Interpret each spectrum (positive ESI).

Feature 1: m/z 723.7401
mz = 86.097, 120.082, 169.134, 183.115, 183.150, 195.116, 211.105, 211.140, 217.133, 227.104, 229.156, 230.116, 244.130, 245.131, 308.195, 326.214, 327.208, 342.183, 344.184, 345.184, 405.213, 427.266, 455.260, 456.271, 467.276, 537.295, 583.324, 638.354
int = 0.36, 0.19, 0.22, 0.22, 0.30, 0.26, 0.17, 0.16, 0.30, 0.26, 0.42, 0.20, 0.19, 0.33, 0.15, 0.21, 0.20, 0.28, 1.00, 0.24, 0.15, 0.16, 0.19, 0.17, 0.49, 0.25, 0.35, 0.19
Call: Small ions: 169.134 C9H17N2O+, 120.082 C8H10N+, 86.097 C5H12N+. Commonly read as 120.082 (phenylalanine immonium), 86.097 (leucine or isoleucine immonium), though other structures fit. No formula scored well. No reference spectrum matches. Retention time: 3.2 min.

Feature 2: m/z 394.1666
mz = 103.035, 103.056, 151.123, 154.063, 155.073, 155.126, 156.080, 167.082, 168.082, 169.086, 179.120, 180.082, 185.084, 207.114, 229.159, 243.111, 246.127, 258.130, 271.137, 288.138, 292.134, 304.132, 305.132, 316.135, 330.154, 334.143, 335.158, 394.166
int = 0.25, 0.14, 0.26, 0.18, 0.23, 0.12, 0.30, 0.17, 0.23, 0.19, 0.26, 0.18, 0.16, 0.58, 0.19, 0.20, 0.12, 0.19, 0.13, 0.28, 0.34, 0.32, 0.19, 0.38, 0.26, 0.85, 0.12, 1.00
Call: Tentative composition C23H24NO5+. This scan alone may not settle the call. (p = 0.78). Retention time: 3.2 min.
Peak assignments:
154.063 C8H10O3+•
155.073 C11H9N+•
156.080 C11H10N+
168.082 C12H10N+
169.086 C9H13O3+
180.082 C13H10N+
185.084 C12H11NO+•
243.111 C11H17NO5+•
246.127 C18H16N+
271.137 C20H17N+•
288.138 C20H18NO+
292.134 C19H18NO2+
304.132 C20H18NO2+ (C3H6O3 lost)
316.135 C21H18NO2+ (C2H6O3 lost)
334.143 C21H20NO3+ (C2H4O2 lost)
394.166 C23H24NO5+ (precursor)

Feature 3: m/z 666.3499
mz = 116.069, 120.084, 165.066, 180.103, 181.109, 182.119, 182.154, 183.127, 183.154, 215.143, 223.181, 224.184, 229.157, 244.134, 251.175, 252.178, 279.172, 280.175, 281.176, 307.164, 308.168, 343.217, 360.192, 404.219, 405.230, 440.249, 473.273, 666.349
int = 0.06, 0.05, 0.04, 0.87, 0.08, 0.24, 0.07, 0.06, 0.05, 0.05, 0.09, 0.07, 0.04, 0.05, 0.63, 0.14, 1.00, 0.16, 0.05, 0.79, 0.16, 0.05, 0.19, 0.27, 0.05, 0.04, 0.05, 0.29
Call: Tentative composition C35H48N5O8+. (p = 0.61). Retention time: 3.2 min.
Peak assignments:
165.066 C8H9N2O2+
180.103 C10H14NO2+
182.119 C10H16NO2+
182.154 C11H20NO+
215.143 C15H19O+
223.181 C13H23N2O+
244.134 C15H18NO2+
251.175 C14H23N2O2+
279.172 C15H23N2O3+
307.164 C16H23N2O4+
360.192 C19H26N3O4+
404.219 C21H30N3O5+
440.249 C20H34N5O6+
666.349 C35H48N5O8+ (precursor)

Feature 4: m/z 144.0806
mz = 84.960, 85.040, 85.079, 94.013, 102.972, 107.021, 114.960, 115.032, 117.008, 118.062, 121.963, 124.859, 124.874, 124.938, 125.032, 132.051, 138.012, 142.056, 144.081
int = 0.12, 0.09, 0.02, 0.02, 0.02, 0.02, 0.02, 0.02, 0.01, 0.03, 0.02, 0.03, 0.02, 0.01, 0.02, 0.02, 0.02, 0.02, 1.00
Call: Ion formula C10H10N+; adduct and structure open. This scan alone may not settle the call. Retention time: 4.4 min.

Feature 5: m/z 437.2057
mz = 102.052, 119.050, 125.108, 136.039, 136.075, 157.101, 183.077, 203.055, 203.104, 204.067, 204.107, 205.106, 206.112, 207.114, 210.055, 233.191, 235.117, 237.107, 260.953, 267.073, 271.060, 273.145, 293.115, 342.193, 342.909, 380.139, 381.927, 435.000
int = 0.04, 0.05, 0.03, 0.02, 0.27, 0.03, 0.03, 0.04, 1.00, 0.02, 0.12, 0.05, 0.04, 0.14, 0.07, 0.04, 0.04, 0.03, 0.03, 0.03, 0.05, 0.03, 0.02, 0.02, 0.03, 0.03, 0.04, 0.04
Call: Likely formula C20H28N4O7 ([M+H]+, ion C20H29N4O7+). (p = 0.87). Retention time: 9.1 min.
Chance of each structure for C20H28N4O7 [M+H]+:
21% CC(N)C(=O)NC(Cc1ccc(O)cc1)C(=O)N1CCCC1C(=O)NC(CO)C(=O)O (in silico)
79% not listed
Peak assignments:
119.050 C8H7O+
136.075 C8H10NO+
203.104 C11H13N3O+•
207.114 C11H15N2O2+
210.055 C13H8NO2+
235.117 C10H19O6+

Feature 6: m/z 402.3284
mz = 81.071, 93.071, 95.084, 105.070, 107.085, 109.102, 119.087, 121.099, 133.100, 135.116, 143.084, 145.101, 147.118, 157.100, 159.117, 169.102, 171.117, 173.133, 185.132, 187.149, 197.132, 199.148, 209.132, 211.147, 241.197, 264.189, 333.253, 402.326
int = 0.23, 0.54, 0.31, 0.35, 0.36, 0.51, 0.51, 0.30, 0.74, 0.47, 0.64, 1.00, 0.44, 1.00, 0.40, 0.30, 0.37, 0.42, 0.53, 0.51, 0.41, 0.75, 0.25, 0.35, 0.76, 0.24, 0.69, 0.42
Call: Small ions: 173.133 C13H17+, 171.117 C13H15+, 169.102 C13H13+, 159.117 C12H15+, 147.118 C11H15+, 145.101 C11H13+, 135.116 C10H15+, 119.087 C9H11+, 109.102 C8H13+, 107.085 C8H11+, 105.070 C8H9+, 93.071 C7H9+. No formula scored well. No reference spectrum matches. Retention time: 9.2 min.

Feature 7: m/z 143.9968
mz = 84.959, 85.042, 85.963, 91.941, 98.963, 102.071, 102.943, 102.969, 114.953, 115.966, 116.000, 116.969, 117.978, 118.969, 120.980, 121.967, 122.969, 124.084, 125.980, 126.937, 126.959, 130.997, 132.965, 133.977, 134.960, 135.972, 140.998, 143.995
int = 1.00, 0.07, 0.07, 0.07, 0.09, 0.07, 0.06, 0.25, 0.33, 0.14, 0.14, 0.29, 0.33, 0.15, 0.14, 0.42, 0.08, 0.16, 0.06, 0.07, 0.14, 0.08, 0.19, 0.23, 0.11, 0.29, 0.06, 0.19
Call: Likely inorganic or metal-containing ion. This scan alone may not settle the call. (p = 0.78). Retention time: 10.1 min.

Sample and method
Organism: Escherichia coli
Acquired on: maXis 4G
Preparation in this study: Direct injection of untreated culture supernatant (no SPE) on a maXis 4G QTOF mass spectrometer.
Material: culture supernatant
Setting: American Gut bloom isolates
Method: direct injection, maXis 4G
Extract: untreated, no SPE
Dataset: AMG Bloom Attack untreated supernatant
